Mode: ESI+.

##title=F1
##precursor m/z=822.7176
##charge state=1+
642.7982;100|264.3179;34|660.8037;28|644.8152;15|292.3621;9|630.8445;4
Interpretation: The ion is C50H96NO7+. This scan alone may not settle the call. Much of the strong signal is not assigned to this ion. Elutes at 65.0 min.

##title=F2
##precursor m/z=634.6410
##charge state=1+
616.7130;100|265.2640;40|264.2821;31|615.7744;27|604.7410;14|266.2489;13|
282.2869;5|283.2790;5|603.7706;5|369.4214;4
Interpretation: Tentative composition C42H82NO2+. The selected precursor is its M+2 isotope peak. Elutes at 65.2 min.

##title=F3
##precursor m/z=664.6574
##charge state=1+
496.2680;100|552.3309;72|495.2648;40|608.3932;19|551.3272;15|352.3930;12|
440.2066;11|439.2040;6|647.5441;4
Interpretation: Tentative composition C43H86NO3+. Much of the strong signal is not assigned to this ion. Elutes at 66.1 min.

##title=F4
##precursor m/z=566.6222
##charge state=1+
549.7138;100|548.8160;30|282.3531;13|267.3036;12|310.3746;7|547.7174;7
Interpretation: Reads as inorganic or metal-containing ion. (p = 0.65). Elutes at 66.9 min.

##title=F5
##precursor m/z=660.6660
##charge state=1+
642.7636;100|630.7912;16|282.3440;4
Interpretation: The ion is C44H86NO2+. This scan alone may not settle the call. Much of the strong signal is not assigned to this ion. Elutes at 66.7 min.

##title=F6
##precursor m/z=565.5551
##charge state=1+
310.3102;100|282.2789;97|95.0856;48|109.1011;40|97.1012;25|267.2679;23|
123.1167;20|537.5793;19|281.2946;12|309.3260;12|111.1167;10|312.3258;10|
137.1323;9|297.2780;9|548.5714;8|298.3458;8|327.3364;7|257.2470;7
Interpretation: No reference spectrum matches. Formula: undetermined. Fragments with one fitting formula: 137.1323 C10H17+, 123.1167 C9H15+, 111.1167 C8H15+, 109.1011 C8H13+, 97.1012 C7H13+, 95.0856 C7H11+. Elutes at 64.9 min.

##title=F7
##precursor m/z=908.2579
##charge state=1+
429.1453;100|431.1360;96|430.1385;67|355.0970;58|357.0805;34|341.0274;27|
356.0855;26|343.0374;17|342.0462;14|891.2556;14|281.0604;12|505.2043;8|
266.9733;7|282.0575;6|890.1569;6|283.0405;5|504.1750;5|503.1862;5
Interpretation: Reads as siloxane background ion. This scan alone may not settle the call. (p = 0.93). Elutes at 65.9 min.

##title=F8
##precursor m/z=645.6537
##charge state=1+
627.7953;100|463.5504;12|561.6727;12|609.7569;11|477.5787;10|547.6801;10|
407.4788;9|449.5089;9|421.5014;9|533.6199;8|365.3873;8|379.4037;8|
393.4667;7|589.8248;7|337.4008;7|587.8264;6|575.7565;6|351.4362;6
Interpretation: Reads as inorganic or metal-containing ion. (p = 0.65). Elutes at 66.9 min.

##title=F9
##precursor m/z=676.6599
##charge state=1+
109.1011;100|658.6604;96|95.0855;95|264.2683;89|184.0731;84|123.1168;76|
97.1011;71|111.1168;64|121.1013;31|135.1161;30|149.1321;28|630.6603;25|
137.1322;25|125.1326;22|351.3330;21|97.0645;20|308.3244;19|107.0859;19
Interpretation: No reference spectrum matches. Formula: undetermined. Fragments with one fitting formula: 149.1321 C11H17+, 137.1322 C10H17+, 135.1161 C10H15+, 125.1326 C9H17+, 123.1168 C9H15+, 121.1013 C9H13+, 111.1168 C8H15+, 109.1011 C8H13+, 107.0859 C8H11+, 97.1011 C7H13+, 95.0855 C7H11+. Elutes at 65.4 min.

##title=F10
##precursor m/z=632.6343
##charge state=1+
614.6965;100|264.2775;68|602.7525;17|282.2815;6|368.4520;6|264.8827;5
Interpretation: The ion is C42H82NO2+. This scan alone may not settle the call. Much of the strong signal is not assigned to this ion. Elutes at 65.2 min.

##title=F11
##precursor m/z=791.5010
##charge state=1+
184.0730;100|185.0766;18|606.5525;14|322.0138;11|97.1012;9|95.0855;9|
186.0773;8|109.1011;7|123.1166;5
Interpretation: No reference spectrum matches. Formula: undetermined. Fragments with one fitting formula: 109.1011 C8H13+, 97.1012 C7H13+, 95.0855 C7H11+. Elutes at 65.1 min.

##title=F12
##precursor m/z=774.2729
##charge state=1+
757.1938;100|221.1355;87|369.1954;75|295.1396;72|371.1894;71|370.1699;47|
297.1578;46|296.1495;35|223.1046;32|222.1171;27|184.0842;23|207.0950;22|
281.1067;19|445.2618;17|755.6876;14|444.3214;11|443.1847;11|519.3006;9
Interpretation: Reads as siloxane background ion. This scan alone may not settle the call. (p = 0.93). Elutes at 64.9 min.

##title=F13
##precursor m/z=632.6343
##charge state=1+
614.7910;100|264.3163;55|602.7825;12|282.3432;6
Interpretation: The ion is C42H82NO2+. This scan alone may not settle the call. Much of the strong signal is not assigned to this ion. Elutes at 66.4 min.

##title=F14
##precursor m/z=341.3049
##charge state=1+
341.3046;100 (C21H41O3+ precursor)|95.0856;10 (C7H11+)|285.2785;9 (C18H37O2+ (C3H4O lost))|109.1012;6 (C8H13+)|97.1012;5 (C7H13+)|123.1168;4 (C9H15+)|
111.1168;2 (C8H15+)|267.2679;2 (C18H35O+ (C3H6O2 lost))|137.1323;2 (C10H17+)|324.9855;1|103.0752;1 (C5H11O2+)|249.2576;1 (C18H33+ (C3H8O3 lost))|
117.0913;1 (C6H13O2+)|151.1486;1 (C11H19+)
Interpretation: Probably MG 18:0, C21H42O4, as [M+H-H2O]+. (p = 0.83). Elutes at 65.0 min.

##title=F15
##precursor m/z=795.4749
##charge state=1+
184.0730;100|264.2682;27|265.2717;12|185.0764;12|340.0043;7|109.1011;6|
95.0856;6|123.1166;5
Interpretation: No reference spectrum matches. Formula: undetermined. Fragments with one fitting formula: 109.1011 C8H13+, 95.0856 C7H11+. Elutes at 66.4 min.

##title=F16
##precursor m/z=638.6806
283.2629;100 (C18H35O2+)|311.2934;99 (C20H39O2+)|620.6319;74|95.0853;45 (C7H11+)|97.1011;43 (C7H13+)|109.1012;37 (C8H13+)|
366.3735;32|310.3091;31 (C20H40NO+)|338.3420;29 (C22H44NO+)|111.1165;26 (C8H15+)|282.3153;25 (C19H40N+)|582.2473;24|
578.5771;22|123.1170;20 (C9H15+)|246.1837;20|298.3105;19 (C19H40NO+)|356.3856;19|592.6006;18
Interpretation: Likely formula C42H87NO2 ([M+H]+, ion C42H88NO2+). This scan alone may not settle the call. (p = 0.71). Elutes at 66.5 min.

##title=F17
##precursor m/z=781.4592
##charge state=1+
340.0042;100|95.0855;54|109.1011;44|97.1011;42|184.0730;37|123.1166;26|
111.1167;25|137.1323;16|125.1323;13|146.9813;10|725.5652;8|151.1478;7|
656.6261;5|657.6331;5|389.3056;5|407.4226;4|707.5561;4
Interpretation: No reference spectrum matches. Formula: undetermined. Fragments with one fitting formula: 151.1478 C11H19+, 137.1323 C10H17+, 125.1323 C9H17+, 123.1166 C9H15+, 111.1167 C8H15+, 109.1011 C8H13+, 97.1011 C7H13+, 95.0855 C7H11+. Elutes at 65.4 min.

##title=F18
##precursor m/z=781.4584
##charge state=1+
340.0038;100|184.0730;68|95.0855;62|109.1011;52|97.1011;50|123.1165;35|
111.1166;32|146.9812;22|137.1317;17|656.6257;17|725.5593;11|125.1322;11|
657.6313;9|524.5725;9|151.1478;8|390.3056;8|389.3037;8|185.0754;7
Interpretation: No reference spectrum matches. Formula: undetermined. Fragments with one fitting formula: 151.1478 C11H19+, 137.1317 C10H17+, 125.1322 C9H17+, 123.1165 C9H15+, 111.1166 C8H15+, 109.1011 C8H13+, 97.1011 C7H13+, 95.0855 C7H11+. Elutes at 66.5 min.

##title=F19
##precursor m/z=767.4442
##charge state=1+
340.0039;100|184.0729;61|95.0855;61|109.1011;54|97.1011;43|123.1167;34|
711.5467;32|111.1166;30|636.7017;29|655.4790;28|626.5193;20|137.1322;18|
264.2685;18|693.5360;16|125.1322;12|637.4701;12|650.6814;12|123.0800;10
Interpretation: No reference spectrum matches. Formula: undetermined. Fragments with one fitting formula: 137.1322 C10H17+, 125.1322 C9H17+, 123.1167 C9H15+, 111.1166 C8H15+, 109.1011 C8H13+, 97.1011 C7H13+, 95.0855 C7H11+. Elutes at 64.8 min.

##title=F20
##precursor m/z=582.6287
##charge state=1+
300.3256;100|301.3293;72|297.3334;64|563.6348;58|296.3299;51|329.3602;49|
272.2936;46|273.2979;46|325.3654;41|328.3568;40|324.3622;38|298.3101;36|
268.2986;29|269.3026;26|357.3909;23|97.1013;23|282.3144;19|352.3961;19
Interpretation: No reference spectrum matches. Formula: undetermined. Fragments with one fitting formula: 97.1013 C7H13+. Elutes at 66.2 min.

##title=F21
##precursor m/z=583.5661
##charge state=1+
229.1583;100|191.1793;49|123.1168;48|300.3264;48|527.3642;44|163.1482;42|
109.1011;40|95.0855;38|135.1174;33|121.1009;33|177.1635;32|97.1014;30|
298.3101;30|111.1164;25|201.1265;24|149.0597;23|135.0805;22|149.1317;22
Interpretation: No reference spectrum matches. Candidate ion formulas, none certain: C37H75O4+ (score 0.62, explains 80%). Top candidate: [M+H]+ of C37H74O4. Under C37H75O4+: fragments: 191.1793 C14H23+, 177.1635 C13H21+, 163.1482 C12H19+, 149.1317 C11H17+, 135.1174 C10H15+, 135.0805 C9H11O+, 123.1168 C9H15+, 121.1009 C9H13+, 111.1164 C8H15+, 109.1011 C8H13+, 97.1014 C7H13+, 95.0855 C7H11+. Elutes at 65.0 min.

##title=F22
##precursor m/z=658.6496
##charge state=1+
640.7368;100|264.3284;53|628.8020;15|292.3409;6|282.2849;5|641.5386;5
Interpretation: The ion is C44H84NO2+. This scan alone may not settle the call. Much of the strong signal is not assigned to this ion. Elutes at 65.3 min.

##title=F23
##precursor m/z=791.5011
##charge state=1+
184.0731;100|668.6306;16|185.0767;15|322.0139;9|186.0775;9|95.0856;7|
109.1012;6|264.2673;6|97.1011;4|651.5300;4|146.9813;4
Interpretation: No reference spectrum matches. Formula: undetermined. Fragments with one fitting formula: 109.1012 C8H13+, 95.0856 C7H11+. Elutes at 65.0 min.

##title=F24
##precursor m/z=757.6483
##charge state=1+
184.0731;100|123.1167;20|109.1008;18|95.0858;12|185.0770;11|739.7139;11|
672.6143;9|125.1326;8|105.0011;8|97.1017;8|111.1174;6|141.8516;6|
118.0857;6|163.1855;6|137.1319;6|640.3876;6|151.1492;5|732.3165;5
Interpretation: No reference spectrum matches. Formula: undetermined. Fragments with one fitting formula: 137.1319 C10H17+, 125.1326 C9H17+, 123.1167 C9H15+, 118.0857 C5H12NO2+, 111.1174 C8H15+, 109.1008 C8H13+, 97.1017 C7H13+, 95.0858 C7H11+. Elutes at 65.5 min.

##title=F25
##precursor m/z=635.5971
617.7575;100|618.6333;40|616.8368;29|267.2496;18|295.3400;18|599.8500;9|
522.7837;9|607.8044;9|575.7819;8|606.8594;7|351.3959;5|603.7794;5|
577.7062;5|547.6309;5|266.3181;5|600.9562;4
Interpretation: Reads as inorganic or metal-containing ion. (p = 0.65). Elutes at 66.6 min.

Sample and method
Organism: Homo sapiens
Instrument: LTQ Orbitrap Velos
Study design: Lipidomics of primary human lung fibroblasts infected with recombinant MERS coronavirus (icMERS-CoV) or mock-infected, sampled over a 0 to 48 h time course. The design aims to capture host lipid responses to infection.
This injection: material: primary lung fibroblasts; method: lipidomics LC-MS/MS, HSST3 column, positive mode; time: 36 h; treatment: mock infection (control)
Title: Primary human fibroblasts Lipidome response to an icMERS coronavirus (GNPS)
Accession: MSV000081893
